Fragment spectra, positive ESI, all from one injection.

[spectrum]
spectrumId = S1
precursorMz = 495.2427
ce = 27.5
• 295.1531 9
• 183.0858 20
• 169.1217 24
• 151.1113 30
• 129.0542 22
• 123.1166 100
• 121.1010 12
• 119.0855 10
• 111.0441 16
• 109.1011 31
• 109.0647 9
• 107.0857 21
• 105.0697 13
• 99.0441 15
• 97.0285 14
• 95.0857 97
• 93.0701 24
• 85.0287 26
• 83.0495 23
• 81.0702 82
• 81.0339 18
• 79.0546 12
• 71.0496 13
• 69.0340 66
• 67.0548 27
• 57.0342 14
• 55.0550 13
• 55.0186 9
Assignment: Likely formula C22H38O12 ([M+H]+, ion C22H39O12+).
Peak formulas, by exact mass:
55.0186: C3H3O+
55.0550: C4H7+
57.0342: C3H5O+
67.0548: C5H7+
69.0340: C4H5O+
71.0496: C4H7O+
79.0546: C6H7+
81.0339: C5H5O+
81.0702: C6H9+
83.0495: C5H7O+
85.0287: C4H5O2+
93.0701: C7H9+
95.0857: C7H11+
97.0285: C5H5O2+
99.0441: C5H7O2+
105.0697: C8H9+
107.0857: C8H11+
109.0647: C7H9O+
109.1011: C8H13+
111.0441: C6H7O2+
119.0855: C9H11+
121.1010: C9H13+
123.1166: C9H15+
129.0542: C6H9O3+
151.1113: C10H15O+
169.1217: C10H17O2+
183.0858: C6H15O6+

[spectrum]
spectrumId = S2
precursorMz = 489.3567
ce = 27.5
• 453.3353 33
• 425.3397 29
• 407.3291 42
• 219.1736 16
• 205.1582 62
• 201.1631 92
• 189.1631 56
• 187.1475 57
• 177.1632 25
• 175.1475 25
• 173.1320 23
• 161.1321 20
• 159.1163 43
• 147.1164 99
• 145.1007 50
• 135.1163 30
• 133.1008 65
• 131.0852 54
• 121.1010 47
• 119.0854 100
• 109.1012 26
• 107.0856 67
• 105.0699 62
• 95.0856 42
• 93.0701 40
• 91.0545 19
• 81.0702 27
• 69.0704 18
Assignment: Likely formula C30H48O5 ([M+H]+, ion C30H49O5+). Class: Prenol lipids.
Chance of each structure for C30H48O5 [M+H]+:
euscaphic acid, CC1CCC2(C(=O)O)CCC3(C)C(=CCC4C5(C)CC(O)C(O)C(C)(C)C5CCC43C)C2C1(C)O (0.11)
Asiatic Acid, CC1CCC2(C(=O)O)CCC3(C)C(=CCC4C5(C)CC(O)C(O)C(C)(CO)C5CCC43C)C2C1C (0.09)
CC1CC(C(=O)O)C2CCC3(C)C(=CCC4C5(C)CC(O)C(O)C(C)(CO)C5CCC43C)C2C1C (0.05)
CC1CCC2(C(=O)O)CCC3(C)C(=CCC4C5(C)CCC(O)(O)C(C)(CO)C5CCC43C)C2C1C (0.03)
arjunic acid, CC1(C)CCC2(C(=O)O)CCC3(C)C(=CCC4C5(C)CC(O)C(O)C(C)(C)C5CCC43C)C2C1O (0.03)
something else (0.69)
Peak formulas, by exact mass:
69.0704: C5H9+
81.0702: C6H9+
91.0545: C7H7+
93.0701: C7H9+
95.0856: C7H11+
105.0699: C8H9+
107.0856: C8H11+
109.1012: C8H13+
119.0854: C9H11+
121.1010: C9H13+
131.0852: C10H11+
133.1008: C10H13+
135.1163: C10H15+
145.1007: C11H13+
147.1164: C11H15+
159.1163: C12H15+
161.1321: C12H17+
173.1320: C13H17+
175.1475: C13H19+
177.1632: C13H21+
187.1475: C14H19+
189.1631: C14H21+
201.1631: C15H21+
205.1582: C14H21O+
219.1736: C15H23O+
407.3291: C29H43O+ (loss of CH6O4)
425.3397: C29H45O2+ (loss of CH2O2 + H2O)
453.3353: C30H45O3+ (loss of 2 H2O)

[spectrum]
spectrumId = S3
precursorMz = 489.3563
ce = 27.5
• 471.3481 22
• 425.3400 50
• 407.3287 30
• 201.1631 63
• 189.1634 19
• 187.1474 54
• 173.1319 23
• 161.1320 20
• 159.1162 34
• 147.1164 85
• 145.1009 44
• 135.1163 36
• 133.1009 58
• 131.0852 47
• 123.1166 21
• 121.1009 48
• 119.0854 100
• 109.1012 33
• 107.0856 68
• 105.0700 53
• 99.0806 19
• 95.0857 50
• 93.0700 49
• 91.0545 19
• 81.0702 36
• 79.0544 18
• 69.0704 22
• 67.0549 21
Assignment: Likely formula C30H48O5 ([M+H]+, ion C30H49O5+). Class: Prenol lipids.
Chance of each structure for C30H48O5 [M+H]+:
euscaphic acid, CC1CCC2(C(=O)O)CCC3(C)C(=CCC4C5(C)CC(O)C(O)C(C)(C)C5CCC43C)C2C1(C)O (0.11)
Asiatic Acid, CC1CCC2(C(=O)O)CCC3(C)C(=CCC4C5(C)CC(O)C(O)C(C)(CO)C5CCC43C)C2C1C (0.09)
CC1CC(C(=O)O)C2CCC3(C)C(=CCC4C5(C)CC(O)C(O)C(C)(CO)C5CCC43C)C2C1C (0.05)
CC1CCC2(C(=O)O)CCC3(C)C(=CCC4C5(C)CCC(O)(O)C(C)(CO)C5CCC43C)C2C1C (0.03)
arjunic acid, CC1(C)CCC2(C(=O)O)CCC3(C)C(=CCC4C5(C)CC(O)C(O)C(C)(C)C5CCC43C)C2C1O (0.03)
something else (0.69)
Peak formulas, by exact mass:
67.0549: C5H7+
69.0704: C5H9+
79.0544: C6H7+
81.0702: C6H9+
91.0545: C7H7+
93.0700: C7H9+
95.0857: C7H11+
99.0806: C6H11O+
105.0700: C8H9+
107.0856: C8H11+
109.1012: C8H13+
119.0854: C9H11+
121.1009: C9H13+
123.1166: C9H15+
131.0852: C10H11+
133.1009: C10H13+
135.1163: C10H15+
145.1009: C11H13+
147.1164: C11H15+
159.1162: C12H15+
161.1320: C12H17+
173.1319: C13H17+
187.1474: C14H19+
189.1634: C14H21+
201.1631: C15H21+
425.3400: C29H45O2+ (loss of CH2O2 + H2O)
471.3481: C30H47O4+ (loss of H2O)

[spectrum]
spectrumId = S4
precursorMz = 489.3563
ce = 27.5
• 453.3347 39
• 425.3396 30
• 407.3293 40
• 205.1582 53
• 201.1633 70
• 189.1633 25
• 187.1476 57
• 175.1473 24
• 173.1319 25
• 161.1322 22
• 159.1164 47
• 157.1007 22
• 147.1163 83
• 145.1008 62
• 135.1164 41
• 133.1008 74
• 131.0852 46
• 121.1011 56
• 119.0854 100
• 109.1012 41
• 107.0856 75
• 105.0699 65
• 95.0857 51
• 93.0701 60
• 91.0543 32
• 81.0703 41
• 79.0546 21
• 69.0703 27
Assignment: Likely formula C30H48O5 ([M+H]+, ion C30H49O5+).
Chance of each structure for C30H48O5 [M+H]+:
euscaphic acid, CC1CCC2(C(=O)O)CCC3(C)C(=CCC4C5(C)CC(O)C(O)C(C)(C)C5CCC43C)C2C1(C)O (0.11)
Asiatic Acid, CC1CCC2(C(=O)O)CCC3(C)C(=CCC4C5(C)CC(O)C(O)C(C)(CO)C5CCC43C)C2C1C (0.09)
CC1CC(C(=O)O)C2CCC3(C)C(=CCC4C5(C)CC(O)C(O)C(C)(CO)C5CCC43C)C2C1C (0.05)
CC1CCC2(C(=O)O)CCC3(C)C(=CCC4C5(C)CCC(O)(O)C(C)(CO)C5CCC43C)C2C1C (0.03)
arjunic acid, CC1(C)CCC2(C(=O)O)CCC3(C)C(=CCC4C5(C)CC(O)C(O)C(C)(C)C5CCC43C)C2C1O (0.03)
something else (0.69)
Peak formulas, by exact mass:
69.0703: C5H9+
79.0546: C6H7+
81.0703: C6H9+
91.0543: C7H7+
93.0701: C7H9+
95.0857: C7H11+
105.0699: C8H9+
107.0856: C8H11+
109.1012: C8H13+
119.0854: C9H11+
121.1011: C9H13+
131.0852: C10H11+
133.1008: C10H13+
135.1164: C10H15+
145.1008: C11H13+
147.1163: C11H15+
157.1007: C12H13+
159.1164: C12H15+
161.1322: C12H17+
173.1319: C13H17+
175.1473: C13H19+
187.1476: C14H19+
189.1633: C14H21+
201.1633: C15H21+
205.1582: C14H21O+
407.3293: C29H43O+ (loss of CH6O4)
425.3396: C29H45O2+ (loss of CH2O2 + H2O)
453.3347: C30H45O3+ (loss of 2 H2O)

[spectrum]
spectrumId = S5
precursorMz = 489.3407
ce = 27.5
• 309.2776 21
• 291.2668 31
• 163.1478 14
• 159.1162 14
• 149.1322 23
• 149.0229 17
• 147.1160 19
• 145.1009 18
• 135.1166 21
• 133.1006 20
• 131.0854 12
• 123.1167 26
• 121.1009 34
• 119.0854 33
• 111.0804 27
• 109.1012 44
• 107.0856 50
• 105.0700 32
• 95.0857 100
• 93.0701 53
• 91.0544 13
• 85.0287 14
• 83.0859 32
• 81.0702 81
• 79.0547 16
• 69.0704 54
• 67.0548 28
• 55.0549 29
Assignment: Likely formula C26H48O8 ([M+H]+, ion C26H49O8+).
Peak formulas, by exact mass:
55.0549: C4H7+
67.0548: C5H7+
69.0704: C5H9+
79.0547: C6H7+
81.0702: C6H9+
83.0859: C6H11+
85.0287: C4H5O2+
91.0544: C7H7+
93.0701: C7H9+
95.0857: C7H11+
105.0700: C8H9+
107.0856: C8H11+
109.1012: C8H13+
111.0804: C7H11O+
119.0854: C9H11+
121.1009: C9H13+
123.1167: C9H15+
131.0854: C10H11+
133.1006: C10H13+
135.1166: C10H15+
145.1009: C11H13+
147.1160: C11H15+
149.0229: C8H5O3+
149.1322: C11H17+
159.1162: C12H15+
163.1478: C12H19+
309.2776: C20H37O2+

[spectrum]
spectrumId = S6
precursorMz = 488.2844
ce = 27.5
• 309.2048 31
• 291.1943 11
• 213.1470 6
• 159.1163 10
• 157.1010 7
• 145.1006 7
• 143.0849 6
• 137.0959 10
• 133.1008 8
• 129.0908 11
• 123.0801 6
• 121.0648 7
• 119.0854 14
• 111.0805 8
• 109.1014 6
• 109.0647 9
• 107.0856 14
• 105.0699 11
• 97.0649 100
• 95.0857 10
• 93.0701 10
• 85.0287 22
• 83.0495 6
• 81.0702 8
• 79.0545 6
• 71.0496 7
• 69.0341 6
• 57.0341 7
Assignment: Likely formula C24H38O9 ([M+NH4]+, ion C24H42NO9+).
Peak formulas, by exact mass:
57.0341: C3H5O+
69.0341: C4H5O+
71.0496: C4H7O+
79.0545: C6H7+
81.0702: C6H9+
83.0495: C5H7O+
85.0287: C4H5O2+
93.0701: C7H9+
95.0857: C7H11+
97.0649: C6H9O+
105.0699: C8H9+
107.0856: C8H11+
109.0647: C7H9O+
109.1014: C8H13+
111.0805: C7H11O+
119.0854: C9H11+
121.0648: C8H9O+
123.0801: C8H11O+
129.0908: C7H13O2+
133.1008: C10H13+
137.0959: C9H13O+
143.0849: C11H11+
145.1006: C11H13+
157.1010: C12H13+
159.1163: C12H15+
291.1943: C18H27O3+
309.2048: C18H29O4+

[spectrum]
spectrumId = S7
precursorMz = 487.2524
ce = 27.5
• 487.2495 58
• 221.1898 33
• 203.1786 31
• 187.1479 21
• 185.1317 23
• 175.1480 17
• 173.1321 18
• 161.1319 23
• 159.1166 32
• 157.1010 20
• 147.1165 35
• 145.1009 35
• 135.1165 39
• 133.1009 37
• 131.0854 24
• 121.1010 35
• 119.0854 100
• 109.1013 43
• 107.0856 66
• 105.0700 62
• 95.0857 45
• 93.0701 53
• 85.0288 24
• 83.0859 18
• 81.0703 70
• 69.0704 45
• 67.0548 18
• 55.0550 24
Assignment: Formula candidates: C24H39O10+, score 0.83. If C24H39O10+: main product ions: 221.1898 C15H25O+, 203.1786 C15H23+, 187.1479 C14H19+, 185.1317 C14H17+, 175.1480 C13H19+, 173.1321 C13H17+, 161.1319 C12H17+, 159.1166 C12H15+, 157.1010 C12H13+, 147.1165 C11H15+, 145.1009 C11H13+, 135.1165 C10H15+, 133.1009 C10H13+, 131.0854 C10H11+, 121.1010 C9H13+, 119.0854 C9H11+, 109.1013 C8H13+, 107.0856 C8H11+, 105.0700 C8H9+, 95.0857 C7H11+, 93.0701 C7H9+, 85.0288 C4H5O2+, 83.0859 C6H11+, 81.0703 C6H9+, 69.0704 C5H9+, 67.0548 C5H7+, 55.0550 C4H7+.

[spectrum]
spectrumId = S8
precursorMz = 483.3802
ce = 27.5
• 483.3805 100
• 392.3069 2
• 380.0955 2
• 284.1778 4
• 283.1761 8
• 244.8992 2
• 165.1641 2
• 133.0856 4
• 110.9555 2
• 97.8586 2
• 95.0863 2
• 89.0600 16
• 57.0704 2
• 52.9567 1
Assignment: Low-mass fragments fit 165.1641 C12H21+, 133.0856 C6H13O3+, 89.0600 C4H9O2+, 57.0704 C4H9+.

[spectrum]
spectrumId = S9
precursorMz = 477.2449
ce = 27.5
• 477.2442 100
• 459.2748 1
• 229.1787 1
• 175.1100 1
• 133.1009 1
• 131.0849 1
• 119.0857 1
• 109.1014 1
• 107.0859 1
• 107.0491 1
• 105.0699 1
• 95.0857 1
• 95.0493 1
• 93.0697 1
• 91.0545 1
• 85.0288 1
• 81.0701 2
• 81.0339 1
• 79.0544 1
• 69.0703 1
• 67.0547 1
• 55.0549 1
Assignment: Low-mass fragments fit 133.1009 C10H13+, 131.0849 C10H11+, 119.0857 C9H11+, 109.1014 C8H13+, 107.0859 C8H11+, 107.0491 C7H7O+, 105.0699 C8H9+, 95.0857 C7H11+, 95.0493 C6H7O+, 93.0697 C7H9+, 91.0545 C7H7+, 85.0288 C4H5O2+, 81.0701 C6H9+, 81.0339 C5H5O+, 79.0544 C6H7+, 69.0703 C5H9+, 67.0547 C5H7+. Formula candidates: C19H42O11P+, score 0.22; C24H38NaO8+, score 0.17.

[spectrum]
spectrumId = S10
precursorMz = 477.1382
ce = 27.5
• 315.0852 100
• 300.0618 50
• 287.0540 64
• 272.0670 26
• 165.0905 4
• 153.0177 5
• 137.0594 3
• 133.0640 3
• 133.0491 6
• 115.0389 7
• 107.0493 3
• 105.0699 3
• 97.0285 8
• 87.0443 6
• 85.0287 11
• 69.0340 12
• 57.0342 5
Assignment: [M+H]+ of C23H24O11; a weak lead is COc1ccc(-c2oc3cc(OC)cc(O)c3c(=O)c2OC2OC(CO)C(O)C(O)C2O)cc1 or something close to it. Class: Flavonoids.
Peak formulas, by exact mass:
57.0342: C3H5O+
69.0340: C4H5O+
85.0287: C4H5O2+
87.0443: C4H7O2+
97.0285: C5H5O2+
115.0389: C5H7O3+
133.0491: C5H9O4+
153.0177: C7H5O4+
165.0905: C10H13O2+
272.0670: C15H12O5+•
287.0540: C15H11O6+
300.0618: C16H12O6+•
315.0852: C17H15O6+

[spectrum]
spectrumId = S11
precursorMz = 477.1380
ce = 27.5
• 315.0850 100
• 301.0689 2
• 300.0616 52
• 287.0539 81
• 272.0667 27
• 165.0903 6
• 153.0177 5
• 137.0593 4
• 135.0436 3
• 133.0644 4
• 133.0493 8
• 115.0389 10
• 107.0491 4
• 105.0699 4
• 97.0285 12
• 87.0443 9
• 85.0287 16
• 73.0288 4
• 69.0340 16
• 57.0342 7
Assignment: [M+H]+ of C23H24O11; a weak lead is COc1ccc(-c2oc3cc(OC)cc(O)c3c(=O)c2OC2OC(CO)C(O)C(O)C2O)cc1 or something close to it. Class: Flavonoids.
Peak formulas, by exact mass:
57.0342: C3H5O+
69.0340: C4H5O+
85.0287: C4H5O2+
87.0443: C4H7O2+
97.0285: C5H5O2+
115.0389: C5H7O3+
133.0493: C5H9O4+
153.0177: C7H5O4+
165.0903: C10H13O2+
272.0667: C15H12O5+•
287.0539: C15H11O6+
300.0616: C16H12O6+•
315.0850: C17H15O6+

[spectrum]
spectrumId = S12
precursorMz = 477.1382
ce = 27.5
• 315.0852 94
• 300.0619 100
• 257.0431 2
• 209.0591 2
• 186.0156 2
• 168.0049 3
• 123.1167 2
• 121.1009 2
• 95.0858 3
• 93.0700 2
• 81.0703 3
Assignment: Likely cirsimarin, COc1cc2oc(-c3ccc(OC4OC(CO)C(O)C(O)C4O)cc3)cc(=O)c2c(O)c1OC or a close isomer (C23H24O11, [M+H]+). Class: Flavonoids.
Peak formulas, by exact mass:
300.0619: C16H12O6+•
315.0852: C17H15O6+

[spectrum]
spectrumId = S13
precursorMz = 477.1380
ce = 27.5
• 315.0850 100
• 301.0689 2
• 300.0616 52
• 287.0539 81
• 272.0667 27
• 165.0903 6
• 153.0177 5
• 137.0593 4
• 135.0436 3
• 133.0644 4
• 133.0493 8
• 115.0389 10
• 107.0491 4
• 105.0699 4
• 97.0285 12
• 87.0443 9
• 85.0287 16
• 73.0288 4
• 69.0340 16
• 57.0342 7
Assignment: [M+H]+ of C23H24O11; a weak lead is COc1ccc(-c2oc3cc(OC)cc(O)c3c(=O)c2OC2OC(CO)C(O)C(O)C2O)cc1 or something close to it.
Peak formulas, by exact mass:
57.0342: C3H5O+
69.0340: C4H5O+
85.0287: C4H5O2+
87.0443: C4H7O2+
97.0285: C5H5O2+
115.0389: C5H7O3+
133.0493: C5H9O4+
153.0177: C7H5O4+
165.0903: C10H13O2+
272.0667: C15H12O5+•
287.0539: C15H11O6+
300.0616: C16H12O6+•
315.0850: C17H15O6+

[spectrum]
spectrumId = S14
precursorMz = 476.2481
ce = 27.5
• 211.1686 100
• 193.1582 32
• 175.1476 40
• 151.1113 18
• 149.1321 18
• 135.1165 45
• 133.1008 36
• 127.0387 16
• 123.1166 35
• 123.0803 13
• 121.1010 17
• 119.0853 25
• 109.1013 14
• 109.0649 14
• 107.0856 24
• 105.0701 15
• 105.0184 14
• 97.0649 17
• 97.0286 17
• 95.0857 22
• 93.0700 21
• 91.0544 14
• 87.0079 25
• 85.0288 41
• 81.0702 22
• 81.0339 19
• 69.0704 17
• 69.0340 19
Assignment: [M+NH4]+ of C22H34O10; a weak lead is CC1=CC(=O)CC(C)(C)C1CCC(C)OC1OC(COC(=O)CC(=O)O)C(O)C(O)C1O or something close to it.
Chance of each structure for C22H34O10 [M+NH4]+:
CC1=CC(=O)CC(C)(C)C1CCC(C)OC1OC(COC(=O)CC(=O)O)C(O)C(O)C1O (0.35)
something else (0.65)
Peak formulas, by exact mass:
69.0340: C4H5O+
69.0704: C5H9+
81.0339: C5H5O+
81.0702: C6H9+
85.0288: C4H5O2+
87.0079: C3H3O3+
91.0544: C7H7+
93.0700: C7H9+
95.0857: C7H11+
97.0286: C5H5O2+
97.0649: C6H9O+
105.0184: C3H5O4+
105.0701: C8H9+
107.0856: C8H11+
109.0649: C7H9O+
109.1013: C8H13+
119.0853: C9H11+
121.1010: C9H13+
123.0803: C8H11O+
123.1166: C9H15+
127.0387: C6H7O3+
133.1008: C10H13+
135.1165: C10H15+
149.1321: C11H17+
151.1113: C10H15O+
175.1476: C13H19+
193.1582: C13H21O+
211.1686: C13H23O2+

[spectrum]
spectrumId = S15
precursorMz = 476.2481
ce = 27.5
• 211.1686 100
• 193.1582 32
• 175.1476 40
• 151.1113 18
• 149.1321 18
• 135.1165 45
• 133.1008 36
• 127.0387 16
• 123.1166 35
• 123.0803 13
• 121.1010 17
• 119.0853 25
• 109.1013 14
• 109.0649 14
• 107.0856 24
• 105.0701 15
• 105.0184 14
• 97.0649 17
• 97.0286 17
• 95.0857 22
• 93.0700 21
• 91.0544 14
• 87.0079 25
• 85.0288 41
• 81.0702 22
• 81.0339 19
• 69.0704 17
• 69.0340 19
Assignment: [M+NH4]+ of C22H34O10; a weak lead is CC1=CC(=O)CC(C)(C)C1CCC(C)OC1OC(COC(=O)CC(=O)O)C(O)C(O)C1O or something close to it.
Chance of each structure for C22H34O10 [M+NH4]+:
CC1=CC(=O)CC(C)(C)C1CCC(C)OC1OC(COC(=O)CC(=O)O)C(O)C(O)C1O (0.35)
something else (0.65)
Peak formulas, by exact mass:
69.0340: C4H5O+
69.0704: C5H9+
81.0339: C5H5O+
81.0702: C6H9+
85.0288: C4H5O2+
87.0079: C3H3O3+
91.0544: C7H7+
93.0700: C7H9+
95.0857: C7H11+
97.0286: C5H5O2+
97.0649: C6H9O+
105.0184: C3H5O4+
105.0701: C8H9+
107.0856: C8H11+
109.0649: C7H9O+
109.1013: C8H13+
119.0853: C9H11+
121.1010: C9H13+
123.0803: C8H11O+
123.1166: C9H15+
127.0387: C6H7O3+
133.1008: C10H13+
135.1165: C10H15+
149.1321: C11H17+
151.1113: C10H15O+
175.1476: C13H19+
193.1582: C13H21O+
211.1686: C13H23O2+

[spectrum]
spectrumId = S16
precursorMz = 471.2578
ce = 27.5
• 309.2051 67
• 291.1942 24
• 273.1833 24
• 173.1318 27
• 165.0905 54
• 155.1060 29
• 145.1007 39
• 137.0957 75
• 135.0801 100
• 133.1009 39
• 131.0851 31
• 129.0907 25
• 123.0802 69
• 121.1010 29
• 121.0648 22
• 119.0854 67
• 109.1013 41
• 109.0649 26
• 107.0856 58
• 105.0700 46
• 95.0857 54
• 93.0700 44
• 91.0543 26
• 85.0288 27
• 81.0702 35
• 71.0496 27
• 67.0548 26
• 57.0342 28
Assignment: Ion formula probably C24H39O9+.
Peak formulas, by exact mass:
57.0342: C3H5O+
67.0548: C5H7+
71.0496: C4H7O+
81.0702: C6H9+
85.0288: C4H5O2+
91.0543: C7H7+
93.0700: C7H9+
95.0857: C7H11+
105.0700: C8H9+
107.0856: C8H11+
109.0649: C7H9O+
109.1013: C8H13+
119.0854: C9H11+
121.0648: C8H9O+
121.1010: C9H13+
123.0802: C8H11O+
129.0907: C7H13O2+
131.0851: C10H11+
133.1009: C10H13+
135.0801: C9H11O+
137.0957: C9H13O+
145.1007: C11H13+
155.1060: C9H15O2+
165.0905: C10H13O2+
173.1318: C13H17+
291.1942: C18H27O3+
309.2051: C18H29O4+

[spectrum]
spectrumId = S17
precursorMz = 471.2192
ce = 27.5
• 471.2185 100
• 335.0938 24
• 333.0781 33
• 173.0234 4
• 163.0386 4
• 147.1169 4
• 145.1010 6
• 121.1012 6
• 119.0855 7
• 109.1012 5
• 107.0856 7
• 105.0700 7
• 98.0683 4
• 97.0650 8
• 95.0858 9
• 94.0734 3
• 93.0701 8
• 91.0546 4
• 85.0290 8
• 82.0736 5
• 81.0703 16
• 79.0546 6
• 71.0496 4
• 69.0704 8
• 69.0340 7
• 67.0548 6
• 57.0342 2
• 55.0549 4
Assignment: Ion formula probably C21H36NaO10+.
Peak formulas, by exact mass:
55.0549: C4H7+
57.0342: C3H5O+
67.0548: C5H7+
69.0340: C4H5O+
69.0704: C5H9+
71.0496: C4H7O+
79.0546: C6H7+
81.0703: C6H9+
85.0290: C4H5O2+
91.0546: C7H7+
93.0701: C7H9+
95.0858: C7H11+
97.0650: C6H9O+
105.0700: C8H9+
107.0856: C8H11+
109.1012: C8H13+
119.0855: C9H11+
121.1012: C9H13+
145.1010: C11H13+
147.1169: C11H15+
163.0386: C9H7O3+
333.0781: C11H18NaO10+
335.0938: C11H20NaO10+
471.2185: C21H36NaO10+ (precursor)

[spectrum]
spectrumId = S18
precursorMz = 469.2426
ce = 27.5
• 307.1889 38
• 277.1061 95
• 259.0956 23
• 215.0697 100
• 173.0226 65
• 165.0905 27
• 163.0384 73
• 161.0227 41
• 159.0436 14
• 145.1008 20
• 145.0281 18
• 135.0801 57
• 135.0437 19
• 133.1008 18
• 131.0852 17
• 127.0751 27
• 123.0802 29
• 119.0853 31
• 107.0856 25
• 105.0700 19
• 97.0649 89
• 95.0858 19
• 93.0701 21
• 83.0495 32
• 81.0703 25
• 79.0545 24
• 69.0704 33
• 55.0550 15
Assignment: Formula candidates: C24H37O9+, score 0.90. If right, neutral C24H36O9, [M+H]+. If C24H37O9+: fragment formulas: 277.1061 C15H17O5+, 215.0697 C13H11O3+, 165.0905 C10H13O2+, 163.0384 C9H7O3+, 161.0227 C9H5O3+, 159.0436 C10H7O2+, 145.1008 C11H13+, 145.0281 C9H5O2+, 135.0801 C9H11O+, 135.0437 C8H7O2+, 133.1008 C10H13+, 131.0852 C10H11+, 127.0751 C7H11O2+, 123.0802 C8H11O+, 119.0853 C9H11+, 107.0856 C8H11+, 105.0700 C8H9+, 97.0649 C6H9O+, 95.0858 C7H11+, 93.0701 C7H9+, 83.0495 C5H7O+, 81.0703 C6H9+, 79.0545 C6H7+, 69.0704 C5H9+, 55.0550 C4H7+.

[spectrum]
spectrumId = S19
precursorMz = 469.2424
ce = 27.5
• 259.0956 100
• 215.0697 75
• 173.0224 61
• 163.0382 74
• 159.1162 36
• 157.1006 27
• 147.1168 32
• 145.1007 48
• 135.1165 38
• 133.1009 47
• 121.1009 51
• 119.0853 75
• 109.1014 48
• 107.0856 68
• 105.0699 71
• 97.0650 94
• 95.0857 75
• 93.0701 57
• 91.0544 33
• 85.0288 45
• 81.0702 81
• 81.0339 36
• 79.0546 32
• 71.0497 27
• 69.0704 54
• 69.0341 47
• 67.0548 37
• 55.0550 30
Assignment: Low-mass fragments fit 159.1162 C12H15+, 157.1006 C12H13+, 147.1168 C11H15+, 145.1007 C11H13+, 135.1165 C10H15+, 133.1009 C10H13+, 121.1009 C9H13+, 119.0853 C9H11+, 109.1014 C8H13+, 107.0856 C8H11+, 105.0699 C8H9+, 97.0650 C6H9O+, 95.0857 C7H11+, 93.0701 C7H9+, 91.0544 C7H7+, 85.0288 C4H5O2+, 81.0702 C6H9+, 81.0339 C5H5O+, 79.0546 C6H7+.

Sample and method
Study organism: Nerium oleander
Instrument: Q Exactive
Data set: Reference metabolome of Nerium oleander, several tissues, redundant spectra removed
